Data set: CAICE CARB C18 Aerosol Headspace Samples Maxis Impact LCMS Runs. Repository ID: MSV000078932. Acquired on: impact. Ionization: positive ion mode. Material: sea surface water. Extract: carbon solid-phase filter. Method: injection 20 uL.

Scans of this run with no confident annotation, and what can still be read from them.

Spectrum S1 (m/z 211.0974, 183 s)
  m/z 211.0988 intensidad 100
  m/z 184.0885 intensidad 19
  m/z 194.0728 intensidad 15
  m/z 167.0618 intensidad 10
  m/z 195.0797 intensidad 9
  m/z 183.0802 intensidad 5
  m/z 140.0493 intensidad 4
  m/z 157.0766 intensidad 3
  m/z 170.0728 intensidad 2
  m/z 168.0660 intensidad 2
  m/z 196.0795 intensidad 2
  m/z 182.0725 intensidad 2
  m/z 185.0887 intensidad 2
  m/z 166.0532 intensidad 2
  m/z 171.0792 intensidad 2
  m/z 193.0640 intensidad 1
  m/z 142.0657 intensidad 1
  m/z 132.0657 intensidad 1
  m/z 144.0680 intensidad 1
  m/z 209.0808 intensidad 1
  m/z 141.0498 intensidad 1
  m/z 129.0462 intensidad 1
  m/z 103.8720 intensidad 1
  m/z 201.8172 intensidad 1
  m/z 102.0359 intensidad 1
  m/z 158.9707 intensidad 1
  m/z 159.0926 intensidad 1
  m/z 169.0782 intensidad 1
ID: Tentatively 2,3-Phenazinediamine, Nc1cc2nc3ccccc3nc2cc1N or a related isomer (C12H10N4, [M+H]+). Estimated probability 0.56.
Structure candidates for C12H10N4 [M+H]+, most likely first: 2,3-Phenazinediamine, Nc1cc2nc3ccccc3nc2cc1N, p=0.47 | phenazine-2,8-diamine, Nc1ccc2nc3ccc(N)cc3nc2c1, p=0.05 | phenazine-2,7-diamine, Nc1ccc2nc3cc(N)ccc3nc2c1, p=0.05 | phenazine-1,3-diamine, Nc1cc(N)c2nc3ccccc3nc2c1, p=0.03 | something else, p=0.40
Peak assignments: 211.0988 C12H11N4+ (precursor) | 194.0728 C12H8N3+ | 184.0885 C11H10N3+ | 182.0725 C11H8N3+ | 170.0728 C10H8N3+ | 167.0618 C11H7N2+ | 157.0766 C10H9N2+ | 142.0657 C10H8N+ | 140.0493 C10H6N+ | 129.0462 C8H5N2+

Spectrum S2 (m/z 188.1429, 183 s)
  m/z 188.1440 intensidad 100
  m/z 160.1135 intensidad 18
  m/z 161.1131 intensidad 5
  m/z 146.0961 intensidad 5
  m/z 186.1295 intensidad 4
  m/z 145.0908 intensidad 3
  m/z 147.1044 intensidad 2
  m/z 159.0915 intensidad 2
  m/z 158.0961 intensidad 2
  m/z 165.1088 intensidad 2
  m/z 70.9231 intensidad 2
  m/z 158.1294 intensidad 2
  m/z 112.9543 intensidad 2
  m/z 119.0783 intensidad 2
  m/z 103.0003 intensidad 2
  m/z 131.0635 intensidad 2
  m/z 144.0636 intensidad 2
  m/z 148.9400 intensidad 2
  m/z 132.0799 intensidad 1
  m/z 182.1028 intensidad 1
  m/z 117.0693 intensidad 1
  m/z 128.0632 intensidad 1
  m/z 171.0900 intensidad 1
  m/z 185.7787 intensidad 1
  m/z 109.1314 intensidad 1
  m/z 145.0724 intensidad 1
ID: Ion C13H18N+, likely [M+H]+ of C13H17N; structure open. A better scan would help confirm this. Estimated probability 0.82.
Structure candidates for C13H17N [M+H]+, most likely first: 1,2,3,4,5,6,7,8-octahydroacridine, c1c2c(nc3c1CCCC3)CCCC2, p=0.29 | 2-(cyclohexen-1-yl)-6-methylaniline, Cc1cccc(C2=CCCCC2)c1N, p=0.04 | C1=CCCc2cccnc2CCCC1 (in silico), p=0.04 | 7-methyl-1-azatricyclo[7.3.1.05,13]trideca-5,7,9(13)-triene, Cc1cc2c3c(c1)CCCN3CCC2, p=0.03 | something else, p=0.60
Peak assignments: 188.1440 C13H18N+ (precursor) | 160.1135 C11H14N+ | 158.0961 C11H12N+ | 146.0961 C10H12N+ | 132.0799 C9H10N+ | 117.0693 C9H9+

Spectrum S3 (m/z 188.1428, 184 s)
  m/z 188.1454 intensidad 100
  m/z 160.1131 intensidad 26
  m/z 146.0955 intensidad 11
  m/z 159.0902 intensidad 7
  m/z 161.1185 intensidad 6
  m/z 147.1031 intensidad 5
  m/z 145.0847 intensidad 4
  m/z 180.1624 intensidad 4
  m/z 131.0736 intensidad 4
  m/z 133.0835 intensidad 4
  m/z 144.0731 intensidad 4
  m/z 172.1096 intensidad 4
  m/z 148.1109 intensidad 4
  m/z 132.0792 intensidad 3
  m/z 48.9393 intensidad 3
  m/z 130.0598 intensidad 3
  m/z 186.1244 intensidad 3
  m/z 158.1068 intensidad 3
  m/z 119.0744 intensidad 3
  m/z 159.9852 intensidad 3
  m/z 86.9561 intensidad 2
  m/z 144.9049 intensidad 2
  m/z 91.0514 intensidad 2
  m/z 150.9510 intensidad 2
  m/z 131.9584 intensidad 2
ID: Ion C13H18N+, likely [M+H]+ of C13H17N; structure open. Estimated probability 0.88.
Structure candidates for C13H17N [M+H]+, most likely first: 1,2,3,4,5,6,7,8-octahydroacridine, c1c2c(nc3c1CCCC3)CCCC2, p=0.35 | 2-(cyclohexen-1-yl)-6-methylaniline, Cc1cccc(C2=CCCCC2)c1N, p=0.05 | C1=CCCc2cccnc2CCCC1 (in silico), p=0.04 | 7-methyl-1-azatricyclo[7.3.1.05,13]trideca-5,7,9(13)-triene, Cc1cc2c3c(c1)CCCN3CCC2, p=0.04 | something else, p=0.52
Peak assignments: 188.1454 C13H18N+ (precursor) | 160.1131 C11H14N+ | 148.1109 C10H14N+ | 146.0955 C10H12N+ | 132.0792 C9H10N+

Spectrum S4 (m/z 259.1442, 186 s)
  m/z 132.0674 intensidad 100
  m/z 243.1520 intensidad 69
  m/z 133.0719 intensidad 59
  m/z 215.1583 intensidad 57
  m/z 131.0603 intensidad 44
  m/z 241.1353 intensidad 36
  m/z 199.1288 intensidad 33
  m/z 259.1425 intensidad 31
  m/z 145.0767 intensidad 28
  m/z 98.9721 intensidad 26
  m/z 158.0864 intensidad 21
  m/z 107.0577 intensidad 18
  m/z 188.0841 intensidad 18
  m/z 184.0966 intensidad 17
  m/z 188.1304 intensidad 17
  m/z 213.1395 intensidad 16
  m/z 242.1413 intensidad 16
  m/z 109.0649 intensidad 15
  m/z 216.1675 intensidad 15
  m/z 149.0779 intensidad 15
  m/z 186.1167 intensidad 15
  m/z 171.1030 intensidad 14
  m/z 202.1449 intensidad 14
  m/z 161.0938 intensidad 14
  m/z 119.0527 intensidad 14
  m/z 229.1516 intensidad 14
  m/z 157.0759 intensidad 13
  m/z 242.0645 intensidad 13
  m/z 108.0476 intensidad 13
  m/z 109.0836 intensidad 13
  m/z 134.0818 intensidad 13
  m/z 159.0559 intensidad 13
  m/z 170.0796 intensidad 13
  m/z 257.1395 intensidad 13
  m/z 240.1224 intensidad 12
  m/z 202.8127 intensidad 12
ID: Tentative composition C15H19N2O2+.

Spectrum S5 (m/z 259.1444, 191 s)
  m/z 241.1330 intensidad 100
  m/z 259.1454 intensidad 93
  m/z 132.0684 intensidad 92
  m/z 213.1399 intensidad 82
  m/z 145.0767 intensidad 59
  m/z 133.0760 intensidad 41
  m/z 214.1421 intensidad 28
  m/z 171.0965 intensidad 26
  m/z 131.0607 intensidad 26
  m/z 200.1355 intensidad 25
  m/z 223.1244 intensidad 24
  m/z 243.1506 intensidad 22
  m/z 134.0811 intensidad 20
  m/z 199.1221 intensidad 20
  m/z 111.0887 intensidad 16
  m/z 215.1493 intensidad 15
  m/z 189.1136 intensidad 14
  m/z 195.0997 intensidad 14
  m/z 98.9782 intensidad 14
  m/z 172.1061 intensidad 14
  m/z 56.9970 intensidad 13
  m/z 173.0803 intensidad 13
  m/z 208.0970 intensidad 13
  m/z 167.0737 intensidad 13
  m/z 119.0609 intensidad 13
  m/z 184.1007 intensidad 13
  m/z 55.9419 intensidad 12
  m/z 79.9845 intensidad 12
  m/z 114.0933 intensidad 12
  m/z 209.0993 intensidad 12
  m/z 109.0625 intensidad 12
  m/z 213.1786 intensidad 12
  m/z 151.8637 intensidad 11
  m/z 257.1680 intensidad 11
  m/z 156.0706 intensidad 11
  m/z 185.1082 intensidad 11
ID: Ion C15H19N2O2+, likely [M+H]+ of C15H18N2O2; structure open. Estimated probability 0.77.
Peak assignments: 259.1454 C15H19N2O2+ (precursor) | 241.1330 C15H17N2O+ | 223.1244 C15H15N2+ | 213.1399 C14H17N2+ | 199.1221 C13H15N2+ | 185.1082 C12H13N2+ | 145.0767 C9H9N2+ | 133.0760 C8H9N2+ | 131.0607 C8H7N2+ | 119.0609 C7H7N2+ | 56.9970 C2HO2+

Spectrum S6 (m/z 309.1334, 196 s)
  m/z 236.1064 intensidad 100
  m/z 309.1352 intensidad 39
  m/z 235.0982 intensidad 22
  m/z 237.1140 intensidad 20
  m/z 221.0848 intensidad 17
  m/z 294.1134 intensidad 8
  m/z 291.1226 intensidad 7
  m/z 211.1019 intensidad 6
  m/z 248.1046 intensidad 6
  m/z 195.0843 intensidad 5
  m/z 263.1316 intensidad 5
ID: Reads as metal adduct ion. Estimated probability 0.65.

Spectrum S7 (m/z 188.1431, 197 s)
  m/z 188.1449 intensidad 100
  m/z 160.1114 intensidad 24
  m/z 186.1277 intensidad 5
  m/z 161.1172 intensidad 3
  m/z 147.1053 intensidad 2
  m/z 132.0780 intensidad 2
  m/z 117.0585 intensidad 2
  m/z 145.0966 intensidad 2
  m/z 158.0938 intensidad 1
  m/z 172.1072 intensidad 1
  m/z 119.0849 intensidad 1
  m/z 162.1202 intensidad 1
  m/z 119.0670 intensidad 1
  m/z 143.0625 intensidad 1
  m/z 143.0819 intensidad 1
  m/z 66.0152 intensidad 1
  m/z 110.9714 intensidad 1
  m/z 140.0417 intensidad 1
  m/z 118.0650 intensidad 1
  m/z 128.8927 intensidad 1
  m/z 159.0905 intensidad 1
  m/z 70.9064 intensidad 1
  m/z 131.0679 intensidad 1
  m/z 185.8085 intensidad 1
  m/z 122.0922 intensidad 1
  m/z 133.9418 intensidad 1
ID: Ion C13H18N+, likely [M+H]+ of C13H17N; structure open. A better scan would help confirm this. Estimated probability 0.76.
Structure candidates for C13H17N [M+H]+, most likely first: 1,2,3,4,5,6,7,8-octahydroacridine, c1c2c(nc3c1CCCC3)CCCC2, p=0.16 | 7-methyl-1-azatricyclo[7.3.1.05,13]trideca-5,7,9(13)-triene, Cc1cc2c3c(c1)CCCN3CCC2, p=0.04 | 1,2,3,4,7,8,9,10-octahydrophenanthridine, c1nc2c(c3c1CCCC3)CCCC2, p=0.03 | something else, p=0.77
Peak assignments: 188.1449 C13H18N+ (precursor) | 160.1114 C11H14N+ | 119.0849 C9H11+ | 118.0650 C8H8N+

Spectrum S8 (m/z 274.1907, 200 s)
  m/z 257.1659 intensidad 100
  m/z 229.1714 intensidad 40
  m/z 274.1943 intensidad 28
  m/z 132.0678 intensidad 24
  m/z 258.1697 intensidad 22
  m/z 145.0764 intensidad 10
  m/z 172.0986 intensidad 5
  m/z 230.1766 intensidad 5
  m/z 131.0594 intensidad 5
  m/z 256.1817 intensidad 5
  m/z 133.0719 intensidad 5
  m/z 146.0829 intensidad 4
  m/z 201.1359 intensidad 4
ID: Tentative composition C16H24N3O+. Estimated probability 0.58.
Structure candidates for C16H23N3O [M+H]+, most likely first: NC(=O)CCCCCCCCc1nc2ccccc2[nH]1 (in silico), p=0.16 | something else, p=0.84
Peak assignments: 274.1943 C16H24N3O+ (precursor) | 257.1659 C16H21N2O+ | 256.1817 C16H22N3+ | 229.1714 C15H21N2+ | 145.0764 C9H9N2+ | 131.0594 C8H7N2+

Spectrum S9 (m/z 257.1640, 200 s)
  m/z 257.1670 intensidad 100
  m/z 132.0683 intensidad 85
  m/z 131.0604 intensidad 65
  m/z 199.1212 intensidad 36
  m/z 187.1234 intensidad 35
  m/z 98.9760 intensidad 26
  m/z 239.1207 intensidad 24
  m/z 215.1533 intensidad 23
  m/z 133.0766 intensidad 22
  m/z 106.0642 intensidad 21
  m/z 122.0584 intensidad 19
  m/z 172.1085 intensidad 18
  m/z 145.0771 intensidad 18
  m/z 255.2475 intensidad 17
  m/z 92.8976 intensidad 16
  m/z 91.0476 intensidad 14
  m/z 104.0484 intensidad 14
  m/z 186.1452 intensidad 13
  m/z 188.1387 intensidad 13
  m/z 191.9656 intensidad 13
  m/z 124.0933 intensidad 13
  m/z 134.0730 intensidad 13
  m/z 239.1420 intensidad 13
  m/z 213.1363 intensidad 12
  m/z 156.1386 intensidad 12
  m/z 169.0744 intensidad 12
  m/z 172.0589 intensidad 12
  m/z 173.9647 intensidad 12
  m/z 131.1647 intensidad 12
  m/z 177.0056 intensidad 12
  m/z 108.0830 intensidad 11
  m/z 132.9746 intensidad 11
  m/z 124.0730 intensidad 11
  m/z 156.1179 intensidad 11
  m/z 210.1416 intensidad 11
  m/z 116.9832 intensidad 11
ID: Tentative composition C16H21N2O+. Estimated probability 0.58.
Peak assignments: 257.1670 C16H21N2O+ (precursor) | 215.1533 C14H19N2+ | 213.1363 C14H17N2+ | 199.1212 C13H15N2+ | 187.1234 C12H15N2+ | 169.0744 C11H9N2+ | 145.0771 C9H9N2+ | 133.0766 C8H9N2+ | 131.0604 C8H7N2+ | 122.0584 C7H8NO+ | 106.0642 C7H8N+ | 104.0484 C7H6N+

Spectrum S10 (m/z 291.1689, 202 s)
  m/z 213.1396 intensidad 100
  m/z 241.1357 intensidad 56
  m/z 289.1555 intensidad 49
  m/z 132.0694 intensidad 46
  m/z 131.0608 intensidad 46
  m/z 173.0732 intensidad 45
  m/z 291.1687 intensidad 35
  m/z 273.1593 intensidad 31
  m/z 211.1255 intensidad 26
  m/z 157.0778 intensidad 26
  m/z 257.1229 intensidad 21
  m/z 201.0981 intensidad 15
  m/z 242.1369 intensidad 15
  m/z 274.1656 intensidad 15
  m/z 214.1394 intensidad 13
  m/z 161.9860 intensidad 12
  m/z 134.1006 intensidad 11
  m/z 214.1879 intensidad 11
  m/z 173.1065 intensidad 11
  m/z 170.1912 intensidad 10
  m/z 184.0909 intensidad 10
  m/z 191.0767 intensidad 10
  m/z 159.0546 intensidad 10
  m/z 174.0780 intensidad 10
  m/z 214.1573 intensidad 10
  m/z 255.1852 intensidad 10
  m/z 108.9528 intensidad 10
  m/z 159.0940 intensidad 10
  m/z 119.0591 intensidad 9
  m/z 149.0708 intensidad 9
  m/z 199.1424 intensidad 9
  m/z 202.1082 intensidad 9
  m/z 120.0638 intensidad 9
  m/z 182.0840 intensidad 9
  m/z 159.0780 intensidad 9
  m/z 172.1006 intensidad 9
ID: Ion C16H23N2O3+, likely [M+H]+ of C16H22N2O3; structure open. Estimated probability 0.84.
Peak assignments: 291.1687 C16H23N2O3+ (precursor) | 273.1593 C16H21N2O2+ | 241.1357 C15H17N2O+ | 214.1573 C15H20N+ | 213.1396 C14H17N2+ | 211.1255 C14H15N2+ | 199.1424 C10H19N2O2+ | 173.1065 C11H13N2+ | 159.0780 C6H11N2O3+ | 159.0546 C9H7N2O+ | 157.0778 C10H9N2+ | 149.0708 C8H9N2O+ | 131.0608 C8H7N2+ | 120.0638 C4H10NO3+ | 119.0591 C7H7N2+

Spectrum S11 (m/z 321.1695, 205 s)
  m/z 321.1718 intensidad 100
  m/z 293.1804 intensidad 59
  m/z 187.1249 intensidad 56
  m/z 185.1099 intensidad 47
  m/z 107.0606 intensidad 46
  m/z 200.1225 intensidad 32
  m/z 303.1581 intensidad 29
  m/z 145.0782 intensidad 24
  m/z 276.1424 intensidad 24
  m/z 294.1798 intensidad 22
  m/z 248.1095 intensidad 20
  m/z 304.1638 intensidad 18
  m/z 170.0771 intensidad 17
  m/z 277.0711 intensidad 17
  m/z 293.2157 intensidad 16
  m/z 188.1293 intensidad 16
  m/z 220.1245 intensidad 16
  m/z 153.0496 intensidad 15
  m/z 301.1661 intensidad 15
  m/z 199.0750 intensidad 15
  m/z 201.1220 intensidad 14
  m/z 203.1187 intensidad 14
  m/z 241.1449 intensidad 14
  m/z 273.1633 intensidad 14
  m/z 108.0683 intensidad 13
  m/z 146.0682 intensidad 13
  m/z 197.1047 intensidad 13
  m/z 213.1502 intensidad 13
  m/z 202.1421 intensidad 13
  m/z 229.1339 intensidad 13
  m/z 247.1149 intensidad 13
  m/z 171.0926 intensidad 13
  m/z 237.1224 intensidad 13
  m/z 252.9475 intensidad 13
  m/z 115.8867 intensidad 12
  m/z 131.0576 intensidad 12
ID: Mass differences fit H2O to 303.1581, HF to 301.1661. Formula: undetermined. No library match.

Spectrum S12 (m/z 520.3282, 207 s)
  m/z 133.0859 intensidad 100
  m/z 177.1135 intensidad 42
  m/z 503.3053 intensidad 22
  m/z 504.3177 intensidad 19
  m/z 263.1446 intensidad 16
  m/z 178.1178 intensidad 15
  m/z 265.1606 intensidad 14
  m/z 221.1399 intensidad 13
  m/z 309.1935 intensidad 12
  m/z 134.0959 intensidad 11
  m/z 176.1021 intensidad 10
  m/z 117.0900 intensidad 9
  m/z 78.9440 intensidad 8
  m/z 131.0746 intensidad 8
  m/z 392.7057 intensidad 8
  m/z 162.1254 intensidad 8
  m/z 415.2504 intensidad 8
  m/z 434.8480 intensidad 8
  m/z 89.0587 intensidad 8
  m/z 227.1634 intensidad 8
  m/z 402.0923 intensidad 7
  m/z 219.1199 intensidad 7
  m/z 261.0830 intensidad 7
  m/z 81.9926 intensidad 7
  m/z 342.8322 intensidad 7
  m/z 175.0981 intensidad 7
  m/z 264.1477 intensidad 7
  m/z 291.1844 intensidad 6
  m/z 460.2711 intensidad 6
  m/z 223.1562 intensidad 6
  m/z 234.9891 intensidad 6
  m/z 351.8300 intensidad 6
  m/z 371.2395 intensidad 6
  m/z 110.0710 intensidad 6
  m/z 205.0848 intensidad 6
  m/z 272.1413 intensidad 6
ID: [M+NH4]+ of C22H46O12, probably undecaethylene glycol, OCCOCCOCCOCCOCCOCCOCCOCCOCCOCCOCCO. Estimated probability 0.83.
Structure candidates for C22H46O12 [M+NH4]+, most likely first: undecaethylene glycol, OCCOCCOCCOCCOCCOCCOCCOCCOCCOCCOCCO, p=0.83 | something else, p=0.17
Peak assignments: 503.3053 C22H47O12+ | 460.2711 C19H42NO11+ | 415.2504 C18H39O10+ (*OCCOCCOCCOCCOCCOCCOCCOCCOCCO) | 371.2395 C20H35O6+ | 265.1606 C19H21O+ | 263.1446 C19H19O+ | 261.0830 C7H17O10+ | 227.1634 C13H23O3+ | 221.1399 C10H21O5+ (*CCOCCOCCOCCOCCO) | 205.0848 C12H13O3+ | 177.1135 C8H17O4+ (*CCOCCOCCOCCO) | 175.0981 C8H15O4+ | 133.0859 C6H13O3+ (*CCOCCOCCO) | 117.0900 C6H13O2+ | 89.0587 C4H9O2+ (*CCOCCO)

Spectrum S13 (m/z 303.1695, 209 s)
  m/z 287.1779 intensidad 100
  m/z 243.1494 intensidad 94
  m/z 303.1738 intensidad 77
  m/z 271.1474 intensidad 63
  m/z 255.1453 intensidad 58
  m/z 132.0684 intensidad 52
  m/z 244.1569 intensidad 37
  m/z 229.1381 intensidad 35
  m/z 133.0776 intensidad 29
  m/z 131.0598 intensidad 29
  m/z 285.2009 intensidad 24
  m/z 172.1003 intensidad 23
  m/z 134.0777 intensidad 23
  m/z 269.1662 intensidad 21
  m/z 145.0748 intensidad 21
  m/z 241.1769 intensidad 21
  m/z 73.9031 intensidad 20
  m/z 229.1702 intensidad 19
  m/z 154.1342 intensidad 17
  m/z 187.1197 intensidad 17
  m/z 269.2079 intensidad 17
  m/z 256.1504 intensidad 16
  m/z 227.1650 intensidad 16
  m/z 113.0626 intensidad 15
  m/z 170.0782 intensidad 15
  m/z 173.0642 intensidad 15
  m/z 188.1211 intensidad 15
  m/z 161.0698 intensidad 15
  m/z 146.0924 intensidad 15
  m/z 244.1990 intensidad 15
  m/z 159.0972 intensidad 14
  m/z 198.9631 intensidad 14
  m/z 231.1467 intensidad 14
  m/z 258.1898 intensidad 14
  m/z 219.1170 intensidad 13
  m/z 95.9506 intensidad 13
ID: Mass differences fit C2H4O2 to 243.1494, C2H2O3 to 229.1702. Formula: undetermined. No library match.

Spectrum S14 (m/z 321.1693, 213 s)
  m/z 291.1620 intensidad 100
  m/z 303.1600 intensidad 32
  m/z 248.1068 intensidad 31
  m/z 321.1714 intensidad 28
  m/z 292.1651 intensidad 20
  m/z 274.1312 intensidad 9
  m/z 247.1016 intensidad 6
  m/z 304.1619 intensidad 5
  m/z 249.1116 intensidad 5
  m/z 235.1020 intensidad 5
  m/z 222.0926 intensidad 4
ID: Reads as metal adduct ion. Estimated probability 0.63.

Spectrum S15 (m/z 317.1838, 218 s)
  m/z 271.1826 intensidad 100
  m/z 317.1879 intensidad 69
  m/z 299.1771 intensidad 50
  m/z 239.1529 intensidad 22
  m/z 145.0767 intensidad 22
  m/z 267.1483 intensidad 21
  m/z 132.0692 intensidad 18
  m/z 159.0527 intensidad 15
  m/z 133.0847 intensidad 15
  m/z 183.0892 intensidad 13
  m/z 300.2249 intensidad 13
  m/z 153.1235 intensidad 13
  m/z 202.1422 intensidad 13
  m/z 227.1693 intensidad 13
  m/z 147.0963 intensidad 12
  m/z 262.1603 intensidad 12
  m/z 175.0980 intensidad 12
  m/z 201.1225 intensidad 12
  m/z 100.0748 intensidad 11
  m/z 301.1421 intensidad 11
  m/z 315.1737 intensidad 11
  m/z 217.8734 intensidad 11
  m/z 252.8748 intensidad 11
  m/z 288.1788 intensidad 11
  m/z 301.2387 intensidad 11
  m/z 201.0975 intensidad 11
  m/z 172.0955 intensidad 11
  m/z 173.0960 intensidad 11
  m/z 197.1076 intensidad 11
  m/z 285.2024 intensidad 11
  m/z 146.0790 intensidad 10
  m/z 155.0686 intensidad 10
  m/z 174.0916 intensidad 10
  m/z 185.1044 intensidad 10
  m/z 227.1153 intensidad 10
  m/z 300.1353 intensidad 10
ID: Mass differences fit H2O to 299.1771. Tentative formulas, best first: C18H25N2O3+ (score 0.76, explains 75%). Top candidate: [M+H]+ of C18H24N2O3. Under C18H25N2O3+: assigned ions: 299.1771 C18H23N2O2+, 271.1826 C17H23N2O+, 267.1483 C17H19N2O+, 239.1529 C16H19N2+, 227.1153 C14H15N2O+, 202.1422 C10H20NO3+, 201.1225 C9H17N2O3+, 197.1076 C13H13N2+, 174.0916 C11H12NO+, 173.0960 C12H13O+, 172.0955 C8H14NO3+, 155.0686 C8H11O3+, 145.0767 C9H9N2+, 100.0748 C5H10NO+. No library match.

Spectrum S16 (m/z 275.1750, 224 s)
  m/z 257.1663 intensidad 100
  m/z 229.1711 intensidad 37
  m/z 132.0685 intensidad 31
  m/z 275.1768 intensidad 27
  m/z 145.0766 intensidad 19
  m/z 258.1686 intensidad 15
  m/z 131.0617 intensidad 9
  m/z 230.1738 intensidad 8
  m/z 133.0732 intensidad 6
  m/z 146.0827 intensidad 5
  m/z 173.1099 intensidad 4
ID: [M+H]+ of C16H22N2O2, probably 9-(1H-benzimidazol-2-yl)nonanoic acid, O=C(O)CCCCCCCCc1nc2ccccc2[nH]1. Estimated probability 0.71.
Structure candidates for C16H22N2O2 [M+H]+, most likely first: 9-(1H-benzimidazol-2-yl)nonanoic acid, O=C(O)CCCCCCCCc1nc2ccccc2[nH]1, p=0.71 | something else, p=0.29
Peak assignments: 275.1768 C16H23N2O2+ (precursor) | 257.1663 C16H21N2O+ | 229.1711 C15H21N2+ | 145.0766 C9H9N2+ (*CCc1nc2ccccc2[nH]1) | 131.0617 C8H7N2+ (*Cc1nc2ccccc2[nH]1)
